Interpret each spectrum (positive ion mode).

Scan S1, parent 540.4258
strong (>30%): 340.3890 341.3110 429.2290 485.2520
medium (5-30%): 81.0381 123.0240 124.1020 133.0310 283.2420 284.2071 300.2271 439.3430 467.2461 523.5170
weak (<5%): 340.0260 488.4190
Tentative composition C31H58NO6+. A better scan would help confirm this. RT = 21.1 min

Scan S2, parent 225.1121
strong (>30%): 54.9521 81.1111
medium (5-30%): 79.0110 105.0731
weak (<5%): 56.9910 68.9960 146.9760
Ion formula C12H17O4+; adduct and structure open. A better scan would help confirm this. Much of the strong signal is not assigned to this ion. RT = 21.1 min

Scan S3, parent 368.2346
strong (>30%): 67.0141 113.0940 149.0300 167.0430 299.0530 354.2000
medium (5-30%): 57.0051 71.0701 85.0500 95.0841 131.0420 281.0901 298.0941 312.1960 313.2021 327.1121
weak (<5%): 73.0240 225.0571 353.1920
Reads as siloxane background ion. A better scan would help confirm this. RT = 21.1 min

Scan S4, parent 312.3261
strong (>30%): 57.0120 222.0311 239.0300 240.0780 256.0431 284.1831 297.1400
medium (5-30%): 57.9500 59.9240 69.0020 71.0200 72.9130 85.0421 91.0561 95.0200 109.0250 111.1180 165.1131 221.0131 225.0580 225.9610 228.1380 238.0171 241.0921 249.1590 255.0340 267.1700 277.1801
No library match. No formula scored well. RT = 21.1 min

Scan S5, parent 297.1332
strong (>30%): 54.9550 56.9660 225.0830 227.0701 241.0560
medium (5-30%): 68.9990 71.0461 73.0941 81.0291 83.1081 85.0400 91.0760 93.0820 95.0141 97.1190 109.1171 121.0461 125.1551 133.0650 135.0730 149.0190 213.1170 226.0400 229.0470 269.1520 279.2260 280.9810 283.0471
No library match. No formula scored well. RT = 21.1 min

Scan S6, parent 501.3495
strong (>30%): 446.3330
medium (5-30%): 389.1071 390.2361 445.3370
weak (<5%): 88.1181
Ion formula C31H50O3P+; adduct and structure open. A better scan would help confirm this. RT = 21.1 min

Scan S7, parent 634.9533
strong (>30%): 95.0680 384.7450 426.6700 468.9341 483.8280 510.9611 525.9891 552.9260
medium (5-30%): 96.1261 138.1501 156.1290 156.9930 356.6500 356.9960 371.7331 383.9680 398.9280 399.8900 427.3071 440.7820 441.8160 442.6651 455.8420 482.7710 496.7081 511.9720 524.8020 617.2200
Reads as inorganic or metal-containing ion. RT = 21.1 min

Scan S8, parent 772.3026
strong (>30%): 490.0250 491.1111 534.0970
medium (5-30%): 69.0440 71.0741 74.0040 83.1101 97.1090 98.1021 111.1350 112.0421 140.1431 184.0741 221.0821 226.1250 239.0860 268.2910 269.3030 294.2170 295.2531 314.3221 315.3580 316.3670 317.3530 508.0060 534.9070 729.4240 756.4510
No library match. No formula scored well. RT = 21.1 min

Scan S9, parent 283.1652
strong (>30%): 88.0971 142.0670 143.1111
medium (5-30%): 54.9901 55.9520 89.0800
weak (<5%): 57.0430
Tentative composition C14H23N2O4+. A better scan would help confirm this. Much of the strong signal is not assigned to this ion. RT = 21.1 min

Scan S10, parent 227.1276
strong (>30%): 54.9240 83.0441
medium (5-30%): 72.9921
Ion formula C12H19O4+; adduct and structure open. A better scan would help confirm this. Much of the strong signal is not assigned to this ion. RT = 21.1 min

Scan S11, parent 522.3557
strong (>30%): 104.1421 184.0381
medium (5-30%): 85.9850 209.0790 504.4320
Ion formula C26H53NO7P+; adduct and structure open. A better scan would help confirm this. RT = 21.1 min

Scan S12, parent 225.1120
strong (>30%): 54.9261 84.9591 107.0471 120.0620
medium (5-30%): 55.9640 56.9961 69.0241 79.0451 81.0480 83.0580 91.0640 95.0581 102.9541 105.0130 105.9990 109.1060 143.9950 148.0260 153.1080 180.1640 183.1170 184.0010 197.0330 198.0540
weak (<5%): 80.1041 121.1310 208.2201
Ion formula C12H17O4+; adduct and structure open. A better scan would help confirm this. Much of the strong signal is not assigned to this ion. RT = 21.1 min

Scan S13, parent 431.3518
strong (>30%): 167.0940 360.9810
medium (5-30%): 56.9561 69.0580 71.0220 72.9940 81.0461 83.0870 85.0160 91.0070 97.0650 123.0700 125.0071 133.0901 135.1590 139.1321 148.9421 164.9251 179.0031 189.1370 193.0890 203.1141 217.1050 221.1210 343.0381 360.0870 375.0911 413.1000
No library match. No formula scored well. RT = 21.1 min

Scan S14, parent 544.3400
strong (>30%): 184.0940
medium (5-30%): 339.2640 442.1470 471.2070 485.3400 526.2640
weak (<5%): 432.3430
Ion formula C28H51NO7P+; adduct and structure open. A better scan would help confirm this. RT = 21.1 min

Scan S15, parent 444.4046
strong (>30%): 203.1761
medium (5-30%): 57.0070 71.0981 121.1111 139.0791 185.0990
Ion formula C26H54NO4+; adduct and structure open. A better scan would help confirm this. Much of the strong signal is not assigned to this ion. RT = 21.2 min

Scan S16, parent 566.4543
strong (>30%): 368.3640
medium (5-30%): 104.1411 123.1161 [C9H15+] 311.3710
Ion formula C30H65NO6P+; adduct and structure open. A better scan would help confirm this. RT = 21.2 min

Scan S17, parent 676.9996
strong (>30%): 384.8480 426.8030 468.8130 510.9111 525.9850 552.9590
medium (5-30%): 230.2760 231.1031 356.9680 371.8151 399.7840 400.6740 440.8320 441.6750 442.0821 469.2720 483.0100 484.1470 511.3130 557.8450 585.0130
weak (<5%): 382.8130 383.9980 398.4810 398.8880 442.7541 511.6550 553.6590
Reads as inorganic or metal-containing ion. RT = 21.2 min

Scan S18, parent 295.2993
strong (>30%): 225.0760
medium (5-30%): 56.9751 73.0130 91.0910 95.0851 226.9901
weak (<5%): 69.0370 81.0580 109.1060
Tentative composition C20H39O+. A better scan would help confirm this. Much of the strong signal is not assigned to this ion. RT = 21.2 min

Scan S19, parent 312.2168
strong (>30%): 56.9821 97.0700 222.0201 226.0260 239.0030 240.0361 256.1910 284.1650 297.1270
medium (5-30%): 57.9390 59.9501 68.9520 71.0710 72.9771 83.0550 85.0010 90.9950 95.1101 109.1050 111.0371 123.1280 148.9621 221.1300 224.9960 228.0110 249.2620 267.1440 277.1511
Tentative composition C17H30NO4+. RT = 21.2 min

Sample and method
Source: Homo sapiens
Acquired on: Orbitrap Eclipse
Preparation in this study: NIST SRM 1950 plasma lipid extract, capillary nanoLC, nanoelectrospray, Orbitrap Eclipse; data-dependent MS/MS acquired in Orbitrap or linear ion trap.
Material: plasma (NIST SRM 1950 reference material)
Method: MS/MS in quadrupole linear ion trap
Data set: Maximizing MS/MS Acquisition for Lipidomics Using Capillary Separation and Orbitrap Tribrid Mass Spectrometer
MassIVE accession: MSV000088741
